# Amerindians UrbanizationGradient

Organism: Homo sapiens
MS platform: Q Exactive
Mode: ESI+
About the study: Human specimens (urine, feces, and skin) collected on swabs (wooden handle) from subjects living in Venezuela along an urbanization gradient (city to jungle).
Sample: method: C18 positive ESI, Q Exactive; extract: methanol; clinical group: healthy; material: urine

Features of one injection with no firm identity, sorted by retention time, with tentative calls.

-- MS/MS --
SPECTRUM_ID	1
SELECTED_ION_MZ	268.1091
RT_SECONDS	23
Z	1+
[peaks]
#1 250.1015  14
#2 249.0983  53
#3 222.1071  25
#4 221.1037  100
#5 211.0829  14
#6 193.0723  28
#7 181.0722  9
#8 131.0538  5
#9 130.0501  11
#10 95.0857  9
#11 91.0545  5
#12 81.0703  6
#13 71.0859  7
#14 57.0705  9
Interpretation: By mass alone: 95.0857 C7H11+, 91.0545 C7H7+, 81.0703 C6H9+, 71.0859 C5H11+, 57.0705 C4H9+. Formula: undetermined. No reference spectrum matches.

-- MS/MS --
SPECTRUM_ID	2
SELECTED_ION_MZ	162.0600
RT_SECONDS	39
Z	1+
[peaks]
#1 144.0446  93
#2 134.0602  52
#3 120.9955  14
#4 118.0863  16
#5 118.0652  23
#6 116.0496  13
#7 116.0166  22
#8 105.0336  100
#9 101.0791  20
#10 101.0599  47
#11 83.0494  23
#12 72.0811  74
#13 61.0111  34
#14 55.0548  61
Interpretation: By mass alone: 83.0494 C5H7O+, 72.0811 C4H10N+, 55.0548 C4H7+. Formula: undetermined. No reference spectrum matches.

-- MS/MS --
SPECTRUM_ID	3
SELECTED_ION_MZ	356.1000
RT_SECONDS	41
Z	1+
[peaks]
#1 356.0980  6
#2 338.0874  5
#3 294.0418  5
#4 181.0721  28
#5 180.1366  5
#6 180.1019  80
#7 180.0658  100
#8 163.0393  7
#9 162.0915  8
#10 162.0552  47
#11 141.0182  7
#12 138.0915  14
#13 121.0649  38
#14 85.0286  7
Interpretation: Ion C15H18NO9+, likely [M+H]+ of C15H17NO9; structure open. Class: Organooxygen compounds. Confidence 0.87.
Assigned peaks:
85.0286 C4H5O2+
121.0649 C8H9O+
138.0915 C8H12NO+
141.0182 C6H5O4+
162.0552 C9H8NO2+
162.0915 C10H12NO+
163.0393 C9H7O3+
180.0658 C9H10NO3+
180.1019 C10H14NO2+
338.0874 C15H16NO8+
356.0980 C15H18NO9+ precursor

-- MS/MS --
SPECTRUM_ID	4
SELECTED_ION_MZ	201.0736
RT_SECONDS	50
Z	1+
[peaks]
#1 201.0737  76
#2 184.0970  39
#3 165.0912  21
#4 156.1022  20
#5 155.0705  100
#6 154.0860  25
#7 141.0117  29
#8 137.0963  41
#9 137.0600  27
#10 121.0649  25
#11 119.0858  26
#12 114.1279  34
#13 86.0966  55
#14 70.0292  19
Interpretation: By mass alone: 70.0292 C3H4NO+. Formula: undetermined. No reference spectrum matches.

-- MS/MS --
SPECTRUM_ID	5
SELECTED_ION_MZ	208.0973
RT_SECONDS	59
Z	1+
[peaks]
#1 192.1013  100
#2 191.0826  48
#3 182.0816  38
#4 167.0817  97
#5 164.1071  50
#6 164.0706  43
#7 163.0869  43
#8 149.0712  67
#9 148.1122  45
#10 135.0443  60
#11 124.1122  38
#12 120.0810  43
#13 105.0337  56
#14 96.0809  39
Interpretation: Ion C11H14NO3+, likely [M+H]+ of C11H13NO3; structure open. Confidence 0.74.
Assigned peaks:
96.0809 C6H10N+
105.0337 C7H5O+
120.0810 C8H10N+
124.1122 C8H14N+
135.0443 C8H7O2+
164.0706 C9H10NO2+
164.1071 C10H14NO+
182.0816 C9H12NO3+

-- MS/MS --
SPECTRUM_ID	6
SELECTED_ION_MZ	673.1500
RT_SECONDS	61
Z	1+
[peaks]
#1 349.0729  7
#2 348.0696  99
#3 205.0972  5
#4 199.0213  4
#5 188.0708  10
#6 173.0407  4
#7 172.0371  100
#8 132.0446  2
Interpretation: Ion formula probably C28H30N2NaO16+. This ion alone may not settle the call. Confidence 0.51.
Assigned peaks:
172.0371 C8H7NNaO2+
188.0708 C11H10NO2+
205.0972 C11H13N2O2+
348.0696 C14H15NNaO8+

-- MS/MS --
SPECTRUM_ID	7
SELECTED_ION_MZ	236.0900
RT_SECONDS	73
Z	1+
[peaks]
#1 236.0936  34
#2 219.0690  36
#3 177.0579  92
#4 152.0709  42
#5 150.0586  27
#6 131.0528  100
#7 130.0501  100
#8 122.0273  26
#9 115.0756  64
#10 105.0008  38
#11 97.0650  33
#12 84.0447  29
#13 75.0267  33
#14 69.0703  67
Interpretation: Ion formula C10H15NNaO4+; adduct and structure open. This ion alone may not settle the call.

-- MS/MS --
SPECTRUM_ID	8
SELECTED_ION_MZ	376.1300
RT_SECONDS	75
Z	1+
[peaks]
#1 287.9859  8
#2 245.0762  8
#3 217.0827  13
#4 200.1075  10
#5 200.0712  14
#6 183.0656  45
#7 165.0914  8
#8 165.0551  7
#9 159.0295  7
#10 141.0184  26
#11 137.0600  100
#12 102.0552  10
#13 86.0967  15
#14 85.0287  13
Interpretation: By mass alone: 102.0552 C4H8NO2+, 86.0967 C5H12N+, 85.0287 C4H5O2+. Possible markers: 86.0967 (leucine or isoleucine immonium). Formula: undetermined. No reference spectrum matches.

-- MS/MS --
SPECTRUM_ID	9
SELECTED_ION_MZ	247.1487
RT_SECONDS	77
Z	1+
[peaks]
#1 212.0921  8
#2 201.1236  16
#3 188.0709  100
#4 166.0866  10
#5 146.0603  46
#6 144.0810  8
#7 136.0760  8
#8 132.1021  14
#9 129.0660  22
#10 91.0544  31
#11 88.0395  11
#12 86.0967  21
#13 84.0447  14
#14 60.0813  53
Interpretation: By mass alone: 129.0660 C5H9N2O2+, 91.0544 C7H7+, 88.0395 C3H6NO2+, 86.0967 C5H12N+, 84.0447 C4H6NO+, 60.0813 C3H10N+. Possible markers: 91.0544 (benzyl or tropylium), 86.0967 (leucine or isoleucine immonium). Formula: undetermined. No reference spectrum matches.

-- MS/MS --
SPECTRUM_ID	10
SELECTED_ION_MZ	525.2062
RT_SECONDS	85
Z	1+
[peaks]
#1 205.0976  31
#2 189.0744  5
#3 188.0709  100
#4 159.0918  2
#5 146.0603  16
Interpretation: Candidate ion formulas, none certain: C28H33N2O6S+ 0.18. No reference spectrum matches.

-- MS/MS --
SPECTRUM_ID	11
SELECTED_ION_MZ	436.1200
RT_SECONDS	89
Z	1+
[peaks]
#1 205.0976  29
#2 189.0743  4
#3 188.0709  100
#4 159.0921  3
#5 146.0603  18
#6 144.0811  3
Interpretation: Candidate ion formulas, none certain: C15H22N3O12+ 0.69. Top candidate: [M+H]+ of C15H21N3O12. Assuming C15H22N3O12+: assigned ions: 205.0976 C11H13N2O2+, 188.0709 C11H10NO2+, 146.0603 C9H8NO+. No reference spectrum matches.

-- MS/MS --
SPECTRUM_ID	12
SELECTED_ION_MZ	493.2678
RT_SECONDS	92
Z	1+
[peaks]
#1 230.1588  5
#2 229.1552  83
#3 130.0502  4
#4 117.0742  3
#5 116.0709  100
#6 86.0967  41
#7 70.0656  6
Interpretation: Ion formula probably C24H37N4O7+. Confidence 0.66.
Assigned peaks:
70.0656 C4H8N+
86.0967 C5H12N+
116.0709 C5H10NO2+
229.1552 C11H21N2O3+

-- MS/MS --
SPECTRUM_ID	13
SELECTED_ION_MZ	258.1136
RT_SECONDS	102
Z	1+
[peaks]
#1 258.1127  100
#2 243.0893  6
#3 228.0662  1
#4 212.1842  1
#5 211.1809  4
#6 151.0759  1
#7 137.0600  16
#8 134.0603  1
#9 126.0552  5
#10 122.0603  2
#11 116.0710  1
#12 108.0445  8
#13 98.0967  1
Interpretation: Candidate ion formulas, none certain: C15H16NO3+ 0.65; C10H21NNaO3S+ 0.11. Top candidate: [M+H]+ of C15H15NO3. Assuming C15H16NO3+: fragment formulas: 228.0662 C13H10NO3+, 137.0600 C8H9O2+, 134.0603 C8H8NO+, 126.0552 C6H8NO2+, 122.0603 C7H8NO+, 108.0445 C6H6NO+. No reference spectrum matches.

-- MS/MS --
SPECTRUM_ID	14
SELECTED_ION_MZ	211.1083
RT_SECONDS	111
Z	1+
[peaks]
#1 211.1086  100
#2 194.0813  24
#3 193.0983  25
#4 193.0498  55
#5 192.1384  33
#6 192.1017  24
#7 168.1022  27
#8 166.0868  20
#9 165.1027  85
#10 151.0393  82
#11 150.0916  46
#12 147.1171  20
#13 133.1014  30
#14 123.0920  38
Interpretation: Ion C10H15N2O3+, likely [M+H]+ of C10H14N2O3; structure open. Confidence 0.72.
Assigned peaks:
123.0920 C7H11N2+
150.0916 C9H12NO+
151.0393 C8H7O3+
165.1027 C9H13N2O+
166.0868 C9H12NO2+
168.1022 C9H14NO2+
193.0983 C10H13N2O2+
194.0813 C10H12NO3+
211.1086 C10H15N2O3+ precursor

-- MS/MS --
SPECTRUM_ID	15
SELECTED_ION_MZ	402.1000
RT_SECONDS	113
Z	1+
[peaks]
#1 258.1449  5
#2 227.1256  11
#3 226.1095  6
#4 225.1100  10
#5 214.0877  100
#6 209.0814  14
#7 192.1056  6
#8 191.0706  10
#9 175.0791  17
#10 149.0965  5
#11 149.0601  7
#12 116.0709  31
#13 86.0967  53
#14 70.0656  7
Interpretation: By mass alone: 149.0965 C10H13O+, 116.0709 C5H10NO2+, 86.0967 C5H12N+, 70.0656 C4H8N+. Possible markers: 86.0967 (leucine or isoleucine immonium). Formula: undetermined. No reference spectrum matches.

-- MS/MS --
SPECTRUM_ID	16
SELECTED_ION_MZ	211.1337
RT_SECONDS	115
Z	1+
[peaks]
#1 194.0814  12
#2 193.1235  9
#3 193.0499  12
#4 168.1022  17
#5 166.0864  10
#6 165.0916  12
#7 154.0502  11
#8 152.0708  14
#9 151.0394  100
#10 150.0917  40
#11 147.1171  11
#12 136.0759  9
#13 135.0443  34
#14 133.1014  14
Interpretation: Ion formula C12H19O3+; adduct and structure open. This scan alone may not settle the call. Much of the strong signal is not assigned to this ion.

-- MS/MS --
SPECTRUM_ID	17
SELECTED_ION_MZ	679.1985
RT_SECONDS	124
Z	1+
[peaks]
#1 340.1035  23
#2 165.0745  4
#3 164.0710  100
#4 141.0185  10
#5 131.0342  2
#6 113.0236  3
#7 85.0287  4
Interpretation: Ion C30H35N2O16+, likely [2M+H]+ of C15H17NO8; structure open. This ion alone may not settle the call. Confidence 0.76.
Assigned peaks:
85.0287 C4H5O2+
141.0185 C6H5O4+
164.0710 C9H10NO2+
340.1035 C15H18NO8+

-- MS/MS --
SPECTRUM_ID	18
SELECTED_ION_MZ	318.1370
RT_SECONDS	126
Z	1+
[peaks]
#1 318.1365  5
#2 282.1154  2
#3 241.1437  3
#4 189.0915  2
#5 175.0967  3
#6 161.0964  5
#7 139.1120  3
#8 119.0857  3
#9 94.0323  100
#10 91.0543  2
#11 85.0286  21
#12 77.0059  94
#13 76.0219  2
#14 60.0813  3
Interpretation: Candidate ion formulas, none certain: C14H24NO5S+ 0.90. Top candidate: [M+H]+ of C14H23NO5S. Assuming C14H24NO5S+: fragments: 161.0964 C11H13O+, 94.0323 C2H8NOS+, 85.0286 C4H5O2+, 77.0059 C2H5OS+. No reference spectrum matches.

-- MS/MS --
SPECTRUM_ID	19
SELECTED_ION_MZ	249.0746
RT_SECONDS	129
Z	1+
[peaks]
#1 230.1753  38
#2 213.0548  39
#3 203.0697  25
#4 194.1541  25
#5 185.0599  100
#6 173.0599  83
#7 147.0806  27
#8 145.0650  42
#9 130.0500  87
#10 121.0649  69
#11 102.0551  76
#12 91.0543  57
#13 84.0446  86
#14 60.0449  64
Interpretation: Losses from the precursor: CH2O2 to 203.0697. By mass alone: 130.0500 C5H8NO3+, 102.0551 C4H8NO2+, 91.0543 C7H7+, 84.0446 C4H6NO+, 60.0449 C2H6NO+. Possible markers: 91.0543 (benzyl or tropylium), 84.0446 (glutamate or glutamine fragment). Formula: undetermined. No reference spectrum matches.

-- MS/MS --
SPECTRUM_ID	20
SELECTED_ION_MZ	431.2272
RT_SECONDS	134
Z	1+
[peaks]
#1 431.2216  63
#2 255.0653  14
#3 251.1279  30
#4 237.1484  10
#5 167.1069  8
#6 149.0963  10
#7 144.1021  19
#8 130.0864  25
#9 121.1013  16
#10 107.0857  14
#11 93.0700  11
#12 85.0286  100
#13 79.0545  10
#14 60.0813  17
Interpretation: By mass alone: 121.1013 C9H13+, 107.0857 C8H11+, 93.0700 C7H9+, 85.0286 C4H5O2+, 79.0545 C6H7+, 60.0813 C3H10N+. Possible markers: 85.0286 (the acylcarnitine marker). Formula: undetermined. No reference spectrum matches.

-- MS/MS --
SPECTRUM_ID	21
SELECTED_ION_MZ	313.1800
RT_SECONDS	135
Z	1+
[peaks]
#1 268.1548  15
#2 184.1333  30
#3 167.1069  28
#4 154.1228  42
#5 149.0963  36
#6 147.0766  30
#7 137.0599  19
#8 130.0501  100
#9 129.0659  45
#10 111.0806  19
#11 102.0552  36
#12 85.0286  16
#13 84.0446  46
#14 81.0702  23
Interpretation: Ion formula probably C20H25O3+. This spectrum alone may not be enough to confirm it. Much of the strong signal is not assigned to this ion.

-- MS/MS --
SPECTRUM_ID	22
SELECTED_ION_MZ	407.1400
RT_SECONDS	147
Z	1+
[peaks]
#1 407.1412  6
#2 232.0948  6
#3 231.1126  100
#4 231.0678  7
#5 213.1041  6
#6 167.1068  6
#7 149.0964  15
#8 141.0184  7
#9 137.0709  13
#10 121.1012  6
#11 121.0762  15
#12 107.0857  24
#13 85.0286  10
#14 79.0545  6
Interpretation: By mass alone: 149.0964 C10H13O+, 121.1012 C9H13+, 121.0762 C7H9N2+, 107.0857 C8H11+, 85.0286 C4H5O2+, 79.0545 C6H7+. Formula: undetermined. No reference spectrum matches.

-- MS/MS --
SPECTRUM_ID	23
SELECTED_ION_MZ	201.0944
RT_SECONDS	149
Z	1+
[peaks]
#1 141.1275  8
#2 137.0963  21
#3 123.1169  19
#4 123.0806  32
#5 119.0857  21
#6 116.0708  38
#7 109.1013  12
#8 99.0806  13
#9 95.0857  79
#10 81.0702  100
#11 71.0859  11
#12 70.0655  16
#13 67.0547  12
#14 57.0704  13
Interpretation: By mass alone: 123.1169 C9H15+, 109.1013 C8H13+, 95.0857 C7H11+, 81.0702 C6H9+, 71.0859 C5H11+, 67.0547 C5H7+, 57.0704 C4H9+. Formula: undetermined. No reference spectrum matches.

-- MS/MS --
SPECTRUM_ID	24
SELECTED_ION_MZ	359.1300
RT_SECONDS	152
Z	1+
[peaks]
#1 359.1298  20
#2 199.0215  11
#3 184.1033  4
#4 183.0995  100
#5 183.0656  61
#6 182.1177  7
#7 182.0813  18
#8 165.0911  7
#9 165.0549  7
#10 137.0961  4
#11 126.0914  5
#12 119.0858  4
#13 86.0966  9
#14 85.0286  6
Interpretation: Ion C14H24NaO9+, likely [M+Na]+ of C14H24O9; structure open. This ion alone may not settle the call. Confidence 0.82.
Assigned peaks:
85.0286 C4H5O2+
137.0961 C9H13O+
165.0549 C9H9O3+
165.0911 C10H13O2+
183.0656 C9H11O4+
183.0995 C8H16NaO3+
199.0215 C6H8NaO6+
359.1298 C14H24NaO9+ precursor

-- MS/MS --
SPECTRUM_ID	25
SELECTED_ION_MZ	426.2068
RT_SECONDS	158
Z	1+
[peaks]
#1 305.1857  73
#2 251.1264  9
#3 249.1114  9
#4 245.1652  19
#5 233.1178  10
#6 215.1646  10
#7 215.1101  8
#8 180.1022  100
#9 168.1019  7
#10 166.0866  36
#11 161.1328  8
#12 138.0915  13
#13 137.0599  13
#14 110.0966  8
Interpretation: By mass alone: 161.1328 C12H17+, 110.0966 C7H12N+. Candidate ion formulas, none certain: C20H32N3O5S+ 0.20. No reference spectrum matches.

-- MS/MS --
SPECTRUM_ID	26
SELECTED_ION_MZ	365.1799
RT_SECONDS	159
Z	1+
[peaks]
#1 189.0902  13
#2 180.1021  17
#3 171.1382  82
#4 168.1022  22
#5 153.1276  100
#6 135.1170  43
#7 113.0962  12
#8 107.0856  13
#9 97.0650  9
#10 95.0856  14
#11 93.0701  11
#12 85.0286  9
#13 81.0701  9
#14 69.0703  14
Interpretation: Ion C16H29O9+, likely [M+H]+ of C16H28O9; structure open. Confidence 0.82.
Assigned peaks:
69.0703 C5H9+
81.0701 C6H9+
85.0286 C4H5O2+
93.0701 C7H9+
95.0856 C7H11+
97.0650 C6H9O+
107.0856 C8H11+
113.0962 C7H13O+
135.1170 C10H15+
153.1276 C10H17O+
171.1382 C10H19O2+

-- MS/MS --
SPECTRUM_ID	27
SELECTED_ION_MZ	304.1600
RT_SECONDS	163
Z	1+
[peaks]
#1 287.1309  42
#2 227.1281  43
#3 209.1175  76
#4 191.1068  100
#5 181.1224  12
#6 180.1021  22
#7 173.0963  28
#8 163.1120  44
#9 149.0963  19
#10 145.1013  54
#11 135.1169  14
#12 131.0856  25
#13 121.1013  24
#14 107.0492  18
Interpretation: Ion formula probably C14H26NO4S+. This scan alone may not settle the call. Confidence 0.80.
Assigned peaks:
107.0492 C7H7O+
121.1013 C9H13+
131.0856 C10H11+
135.1169 C10H15+
145.1013 C11H13+
149.0963 C10H13O+
163.1120 C11H15O+
173.0963 C12H13O+
180.1021 C10H14NO2+
181.1224 C11H17O2+
191.1068 C12H15O2+
209.1175 C12H17O3+
227.1281 C12H19O4+
287.1309 C14H23O4S+

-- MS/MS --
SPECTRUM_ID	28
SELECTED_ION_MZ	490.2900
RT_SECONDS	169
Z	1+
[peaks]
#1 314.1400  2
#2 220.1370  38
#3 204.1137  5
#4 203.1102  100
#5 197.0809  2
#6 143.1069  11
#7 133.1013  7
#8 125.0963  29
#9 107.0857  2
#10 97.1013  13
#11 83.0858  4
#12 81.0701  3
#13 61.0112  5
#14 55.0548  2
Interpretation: Ion formula probably C24H41N3NaO6+. This ion alone may not settle the call.

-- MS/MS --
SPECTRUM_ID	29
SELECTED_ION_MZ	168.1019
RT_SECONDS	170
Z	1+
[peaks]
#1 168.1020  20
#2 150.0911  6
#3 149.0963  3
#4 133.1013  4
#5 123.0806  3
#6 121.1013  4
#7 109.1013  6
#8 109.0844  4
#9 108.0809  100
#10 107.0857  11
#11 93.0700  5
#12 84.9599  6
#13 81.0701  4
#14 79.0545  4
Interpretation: Ion C9H14NO2+, likely [M+H]+ of C9H13NO2; structure open. Confidence 0.89.
Assigned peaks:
81.0701 C6H9+
93.0700 C7H9+
107.0857 C8H11+
108.0809 C7H10N+
109.1013 C8H13+
150.0911 C9H12NO+
168.1020 C9H14NO2+ precursor
